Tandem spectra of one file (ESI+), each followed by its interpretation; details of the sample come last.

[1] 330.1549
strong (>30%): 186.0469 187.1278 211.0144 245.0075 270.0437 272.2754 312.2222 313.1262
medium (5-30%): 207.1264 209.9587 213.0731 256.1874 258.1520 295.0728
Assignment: Tentative composition C16H20N5O3+. This scan alone may not settle the call. Much of the strong signal is not assigned to this ion. Observed at 0.5 min.

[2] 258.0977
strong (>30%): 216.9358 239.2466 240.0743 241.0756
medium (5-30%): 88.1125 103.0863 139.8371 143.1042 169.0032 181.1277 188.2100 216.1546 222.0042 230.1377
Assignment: Small ions: 103.0863 C4H11N2O+, 88.1125 C5H14N+. Formula: undetermined. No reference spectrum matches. Observed at 1.4 min.

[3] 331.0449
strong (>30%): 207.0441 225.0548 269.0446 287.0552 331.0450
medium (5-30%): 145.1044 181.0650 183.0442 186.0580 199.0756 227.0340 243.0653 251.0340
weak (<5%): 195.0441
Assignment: Precursor loses CO2 to 287.0552. Ranked ion formulas (unconfirmed): C16H11O8+ (87% of fragment height); C11H16NaO8S+ (84% of fragment height). If C16H11O8+: assigned ions: 287.0552 C15H11O6+, 269.0446 C15H9O5+, 243.0653 C14H11O4+, 227.0340 C13H7O4+, 225.0548 C14H9O3+, 199.0756 C13H11O2+, 195.0441 C13H7O2+, 183.0442 C12H7O2+, 181.0650 C13H9O+. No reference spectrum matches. Observed at 2.2 min.

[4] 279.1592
strong (>30%): 149.0234 [C8H5O3+]
medium (5-30%): 146.0812 160.0603
weak (<5%): 118.0868 132.0638 244.1284
Assignment: Likely formula C16H22O4 ([M+H]+, ion C16H23O4+). Estimated probability 0.74. Observed at 2.2 min.
Ranked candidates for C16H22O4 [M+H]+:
26% Dibutyl phthalate, CCCCOC(=O)c1ccccc1C(=O)OCCCC
7% Diisobutyl phthalate, CC(C)COC(=O)c1ccccc1C(=O)OCC(C)C
6% MEHP, CCCCC(CC)COC(=O)c1ccccc1C(=O)O
5% Octyl hydrogen phthalate, CCCCCCCCOC(=O)c1ccccc1C(=O)O
56% not listed

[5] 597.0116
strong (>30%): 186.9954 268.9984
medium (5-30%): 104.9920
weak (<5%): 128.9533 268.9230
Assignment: Likely salt cluster ion: C14H21O14Na8+. Estimated probability 0.94. Observed at 2.6 min.

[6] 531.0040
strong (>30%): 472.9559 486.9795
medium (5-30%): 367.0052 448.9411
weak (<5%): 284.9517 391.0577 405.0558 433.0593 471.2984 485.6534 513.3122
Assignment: Reads as inorganic or metal-containing ion. Estimated probability 0.80. Observed at 2.7 min.

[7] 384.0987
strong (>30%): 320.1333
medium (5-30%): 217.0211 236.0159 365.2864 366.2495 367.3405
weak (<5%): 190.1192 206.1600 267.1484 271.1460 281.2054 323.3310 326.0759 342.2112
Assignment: Ion formula C17H19N3NaO4S+; adduct and structure open. This scan alone may not settle the call. Much of the strong signal is not assigned to this ion. Observed at 3.0 min.

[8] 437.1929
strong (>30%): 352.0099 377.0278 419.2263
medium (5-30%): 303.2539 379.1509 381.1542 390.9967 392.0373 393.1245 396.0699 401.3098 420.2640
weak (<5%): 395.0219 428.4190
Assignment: Tentative composition C24H30NaO6+. This ion alone may not settle the call. Observed at 3.5 min.

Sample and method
Species: Homo sapiens
Preparation in this study: Modified Folch chloroform/methanol extraction of 25 µL plasma; reversed-phase CSH C18 LC with positive ESI on an LTQ Orbitrap Velos; Agilent 6560 IM-QTOF also used.
Extract: modified Folch chloroform/methanol
Material: plasma
Method: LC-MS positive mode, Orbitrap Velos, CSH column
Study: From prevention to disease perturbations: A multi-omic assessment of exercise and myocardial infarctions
